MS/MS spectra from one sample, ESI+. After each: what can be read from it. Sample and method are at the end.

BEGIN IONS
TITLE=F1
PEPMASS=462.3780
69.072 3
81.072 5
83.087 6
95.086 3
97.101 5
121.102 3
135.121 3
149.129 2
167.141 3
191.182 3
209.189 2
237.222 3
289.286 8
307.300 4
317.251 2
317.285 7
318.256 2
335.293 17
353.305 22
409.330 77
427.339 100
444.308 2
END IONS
Likely the lipid MG 22:1;O2 (C25H48O6, [M+NH4]+). Elutes at 510 s.
Peak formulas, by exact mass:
- 427.339 C25H47O5+ loss of H2O + NH3
- 409.330 C25H45O4+ loss of 2 H2O + NH3
- 353.305 C22H41O3+
- 335.293 C22H39O2+
- 317.285 C22H37O+
- 97.101 C7H13+
- 83.087 C6H11+

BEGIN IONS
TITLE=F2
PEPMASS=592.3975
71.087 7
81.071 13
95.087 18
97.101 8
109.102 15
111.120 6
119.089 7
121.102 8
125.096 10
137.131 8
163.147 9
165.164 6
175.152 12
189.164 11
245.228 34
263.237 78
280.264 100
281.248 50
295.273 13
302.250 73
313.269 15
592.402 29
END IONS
By mass alone: 121.102 C9H13+, 109.102 C8H13+, 97.101 C7H13+, 95.087 C7H11+, 81.071 C6H9+, 71.087 C5H11+. Formula: undetermined. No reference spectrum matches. Elutes at 504 s.

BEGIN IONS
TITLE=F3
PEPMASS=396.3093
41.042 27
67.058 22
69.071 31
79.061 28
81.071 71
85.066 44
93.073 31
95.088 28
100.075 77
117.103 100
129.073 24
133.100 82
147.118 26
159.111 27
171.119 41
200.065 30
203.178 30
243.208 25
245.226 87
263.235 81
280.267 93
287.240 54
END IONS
Ion formula probably C23H42NO4+. Elutes at 504 s.

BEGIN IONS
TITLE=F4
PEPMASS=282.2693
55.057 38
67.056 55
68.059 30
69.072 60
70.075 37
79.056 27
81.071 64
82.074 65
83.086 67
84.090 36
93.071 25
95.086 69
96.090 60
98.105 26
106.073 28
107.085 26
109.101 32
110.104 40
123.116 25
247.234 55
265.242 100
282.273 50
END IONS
Losses from the precursor: NH3 to 265.242, H2O + NH3 to 247.234. By mass alone: 81.071 C6H9+. Formula: undetermined. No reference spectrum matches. Elutes at 504 s.

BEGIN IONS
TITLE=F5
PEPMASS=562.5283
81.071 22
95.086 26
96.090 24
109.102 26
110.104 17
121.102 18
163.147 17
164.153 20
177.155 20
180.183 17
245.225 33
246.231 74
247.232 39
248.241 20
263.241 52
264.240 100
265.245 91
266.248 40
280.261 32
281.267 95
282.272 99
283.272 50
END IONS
By mass alone: 121.102 C9H13+, 109.102 C8H13+, 81.071 C6H9+. Formula: undetermined. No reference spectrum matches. Elutes at 504 s.

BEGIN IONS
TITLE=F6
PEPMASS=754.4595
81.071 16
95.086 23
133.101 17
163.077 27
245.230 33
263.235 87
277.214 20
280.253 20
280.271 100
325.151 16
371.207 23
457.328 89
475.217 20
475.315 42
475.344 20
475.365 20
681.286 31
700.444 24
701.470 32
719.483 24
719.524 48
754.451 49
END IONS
By mass alone: 95.086 C7H11+, 81.071 C6H9+. Formula: undetermined. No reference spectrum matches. Elutes at 503 s.

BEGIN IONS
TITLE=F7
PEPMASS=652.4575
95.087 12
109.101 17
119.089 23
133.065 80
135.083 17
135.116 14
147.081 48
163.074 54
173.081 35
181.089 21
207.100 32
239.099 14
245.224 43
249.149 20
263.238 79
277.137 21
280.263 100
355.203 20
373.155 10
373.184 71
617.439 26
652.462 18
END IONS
By mass alone: 95.087 C7H11+. Formula: undetermined. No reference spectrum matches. Elutes at 504 s.

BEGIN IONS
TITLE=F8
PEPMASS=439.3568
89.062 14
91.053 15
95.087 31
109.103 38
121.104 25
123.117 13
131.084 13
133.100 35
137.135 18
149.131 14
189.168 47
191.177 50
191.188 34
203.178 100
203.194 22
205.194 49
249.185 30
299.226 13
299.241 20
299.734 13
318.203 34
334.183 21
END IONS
Ion formula C30H47O2+; adduct and structure open. Elutes at 505 s.

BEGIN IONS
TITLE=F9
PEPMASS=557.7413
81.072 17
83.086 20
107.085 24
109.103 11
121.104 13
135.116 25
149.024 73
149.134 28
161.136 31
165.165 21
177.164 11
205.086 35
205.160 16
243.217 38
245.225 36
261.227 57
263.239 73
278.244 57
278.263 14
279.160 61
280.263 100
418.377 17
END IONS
By mass alone: 165.165 C12H21+, 149.134 C11H17+, 109.103 C8H13+, 83.086 C6H11+. Formula: undetermined. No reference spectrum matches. Elutes at 501 s.

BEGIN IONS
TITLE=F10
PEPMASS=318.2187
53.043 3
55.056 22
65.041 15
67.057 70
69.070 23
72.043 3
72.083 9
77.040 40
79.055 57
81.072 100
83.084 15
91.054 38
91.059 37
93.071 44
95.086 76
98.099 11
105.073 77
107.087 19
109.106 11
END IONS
Ion formula C18H33KNO+; adduct and structure open. Another ion of the same compound would help confirm this. Elutes at 500 s.
Peak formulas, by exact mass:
- 107.087 C8H11+
- 95.086 C7H11+
- 93.071 C7H9+
- 91.054 C7H7+
- 83.084 C6H11+
- 79.055 C6H7+
- 77.040 C6H5+
- 69.070 C5H9+
- 55.056 C4H7+

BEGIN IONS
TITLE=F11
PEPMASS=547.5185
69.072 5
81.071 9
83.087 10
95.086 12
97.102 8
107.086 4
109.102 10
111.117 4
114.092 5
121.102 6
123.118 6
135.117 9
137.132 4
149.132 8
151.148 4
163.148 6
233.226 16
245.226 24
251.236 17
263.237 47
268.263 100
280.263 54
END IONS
Tentative formulas, best first: C35H67N2O2+ (100% of fragment height). Assuming C35H67N2O2+: fragment formulas: 280.263 C18H34NO+, 268.263 C17H34NO+, 263.237 C18H31O+, 251.236 C17H31O+, 245.226 C18H29+, 233.226 C17H29+, 163.148 C12H19+, 151.148 C11H19+, 149.132 C11H17+, 137.132 C10H17+, 135.117 C10H15+, 123.118 C9H15+, 121.102 C9H13+, 114.092 C6H12NO+, 109.102 C8H13+, 107.086 C8H11+, 97.102 C7H13+, 95.086 C7H11+, 83.087 C6H11+, 81.071 C6H9+, 69.072 C5H9+. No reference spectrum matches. Elutes at 509 s.

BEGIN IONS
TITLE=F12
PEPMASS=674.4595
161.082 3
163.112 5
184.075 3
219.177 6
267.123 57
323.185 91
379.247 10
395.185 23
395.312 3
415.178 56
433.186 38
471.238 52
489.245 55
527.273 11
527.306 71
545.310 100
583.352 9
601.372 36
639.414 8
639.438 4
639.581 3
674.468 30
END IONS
[M+NH4]+ of C39H60O8, probably CC(C)(C)c1cc(CCC(=O)OCC(CO)(CO)COC(=O)CCc2cc(C(C)(C)C)c(O)c(C(C)(C)C)c2)cc(C(C)(C)C)c1O. Class: Benzene and substituted derivatives. Elutes at 500 s.
Possible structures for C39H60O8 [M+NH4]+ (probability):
- 0.70 CC(C)(C)c1cc(CCC(=O)OCC(CO)(CO)COC(=O)CCc2cc(C(C)(C)C)c(O)c(C(C)(C)C)c2)cc(C(C)(C)C)c1O
- 0.30 other
Peak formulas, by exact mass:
- 674.468 precursor
- 601.372 C35H53O8+ loss of C4H11N
- 545.310 C31H45O8+
- 489.245 C27H37O8+
- 433.186 C23H29O8+
- 379.247 C22H35O5+
- 323.185 C18H27O5+
- 267.123 C14H19O5+
- 219.177 C15H23O+ (*Cc1cc(C(C)(C)C)c(O)c(C(C)(C)C)c1)
- 163.112 C11H15O+

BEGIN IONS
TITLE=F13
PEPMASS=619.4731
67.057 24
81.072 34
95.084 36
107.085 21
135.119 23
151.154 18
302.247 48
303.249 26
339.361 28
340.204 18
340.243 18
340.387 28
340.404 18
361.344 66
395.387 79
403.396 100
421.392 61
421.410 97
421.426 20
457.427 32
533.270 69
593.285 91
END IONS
Ion formula probably C34H67O9+. This scan alone may not settle the call. Elutes at 506 s.

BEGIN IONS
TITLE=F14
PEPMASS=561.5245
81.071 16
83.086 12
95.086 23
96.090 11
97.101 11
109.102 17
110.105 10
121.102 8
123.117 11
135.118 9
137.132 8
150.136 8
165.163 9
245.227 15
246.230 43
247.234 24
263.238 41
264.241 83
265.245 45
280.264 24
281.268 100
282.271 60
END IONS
Ion formula probably C36H67N2O2+. The selected precursor is its M+2 isotope peak. Elutes at 501 s.

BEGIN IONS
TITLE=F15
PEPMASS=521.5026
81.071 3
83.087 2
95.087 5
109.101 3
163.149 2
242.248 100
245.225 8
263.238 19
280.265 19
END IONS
Tentative formulas, best first: C33H65N2O2+ (97% of fragment height). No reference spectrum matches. Elutes at 502 s.

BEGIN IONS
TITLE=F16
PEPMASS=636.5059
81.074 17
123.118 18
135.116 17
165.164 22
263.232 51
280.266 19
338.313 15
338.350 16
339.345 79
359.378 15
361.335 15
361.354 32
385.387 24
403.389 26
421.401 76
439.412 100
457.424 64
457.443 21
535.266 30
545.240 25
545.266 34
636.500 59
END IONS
Ion formula probably C34H70NO9+. Another ion of the same compound would help confirm this. Elutes at 511 s.

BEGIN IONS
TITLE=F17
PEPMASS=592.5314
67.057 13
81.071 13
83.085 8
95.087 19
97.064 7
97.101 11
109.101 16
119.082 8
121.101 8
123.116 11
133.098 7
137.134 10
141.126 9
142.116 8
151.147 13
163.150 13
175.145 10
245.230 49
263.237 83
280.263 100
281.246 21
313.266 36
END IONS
By mass alone: 137.134 C10H17+, 97.101 C7H13+, 95.087 C7H11+, 83.085 C6H11+, 81.071 C6H9+. Formula: undetermined. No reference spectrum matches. Elutes at 511 s.

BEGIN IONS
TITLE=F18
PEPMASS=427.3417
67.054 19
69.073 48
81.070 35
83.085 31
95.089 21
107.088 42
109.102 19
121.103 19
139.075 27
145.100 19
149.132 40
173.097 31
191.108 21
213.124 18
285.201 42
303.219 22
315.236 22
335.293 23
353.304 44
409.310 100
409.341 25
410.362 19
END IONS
By mass alone: 121.103 C9H13+, 109.102 C8H13+, 83.085 C6H11+, 81.070 C6H9+. Formula: undetermined. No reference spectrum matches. Elutes at 510 s.

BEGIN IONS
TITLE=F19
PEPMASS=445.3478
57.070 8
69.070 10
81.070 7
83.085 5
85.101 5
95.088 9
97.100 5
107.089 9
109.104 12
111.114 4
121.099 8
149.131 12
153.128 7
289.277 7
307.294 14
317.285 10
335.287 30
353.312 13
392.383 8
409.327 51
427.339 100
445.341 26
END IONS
Tentatively the lipid MG 22:1;O2 (C25H48O6, [M+H]+). This scan alone may not settle the call. Elutes at 510 s.
Peak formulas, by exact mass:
- 427.339 C25H47O5+ loss of H2O
- 317.285 C22H37O+
- 289.277 C17H37O3+
- 153.128 C10H17O+
- 149.131 C11H17+
- 97.100 C7H13+
- 85.101 C6H13+
- 83.085 C6H11+
- 81.070 C6H9+
- 69.070 C5H9+
- 57.070 C4H9+

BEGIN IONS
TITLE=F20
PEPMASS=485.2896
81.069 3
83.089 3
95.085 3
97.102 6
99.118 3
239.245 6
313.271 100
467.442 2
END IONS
Tentatively the lipid LPG 16:0 (C22H45O9P, [M+H]+). Elutes at 511 s.
Peak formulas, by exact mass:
- 313.271 C19H37O3+
- 97.102 C7H13+

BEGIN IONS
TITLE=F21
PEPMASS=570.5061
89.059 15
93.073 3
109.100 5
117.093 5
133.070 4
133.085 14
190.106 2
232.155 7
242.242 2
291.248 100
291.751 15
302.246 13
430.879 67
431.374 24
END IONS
By mass alone: 117.093 C6H13O2+, 89.059 C4H9O2+. Formula: undetermined. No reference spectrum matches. Elutes at 503 s.

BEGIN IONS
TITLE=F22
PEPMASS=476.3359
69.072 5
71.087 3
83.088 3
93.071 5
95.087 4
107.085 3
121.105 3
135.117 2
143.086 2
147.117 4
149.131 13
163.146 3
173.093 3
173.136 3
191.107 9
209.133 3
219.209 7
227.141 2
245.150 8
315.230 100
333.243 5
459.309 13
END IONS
[M+NH4]+ of C28H42O5; a weak lead is Chaxine B, CC(C)C(C)C=CC(C)C1CCC2C(=CC(=O)OC3(C)CCC(O)CC3=O)C(=O)CCC21C or something close to it. Elutes at 501 s.
Possible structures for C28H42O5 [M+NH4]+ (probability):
- 0.41 Chaxine B, CC(C)C(C)C=CC(C)C1CCC2C(=CC(=O)OC3(C)CCC(O)CC3=O)C(=O)CCC21C
- 0.06 CC(C)C(C)C=CC(C)C1CCC2C(=CC(=O)OC3CCC(C)(O)C(=O)C3)C(=O)CCC21C
- 0.53 other
Peak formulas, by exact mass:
- 459.309 C28H43O5+ loss of NH3
- 333.243 C21H33O3+
- 315.230 C21H31O2+
- 219.209 C16H27+
- 191.107 C12H15O2+
- 149.131 C11H17+
- 95.087 C7H11+
- 93.071 C7H9+
- 69.072 C5H9+

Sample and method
Source given for the study: unidentified soil organisms
Acquired on: TripleTOF 5600
Study design: Untargeted metabolomics of soil samples was used to study how soil metabolites change under different nitrogen deposition conditions.
Method: positive mode, TripleTOF 5600
Material: soil
Study: Nitrogen deposition soil samples
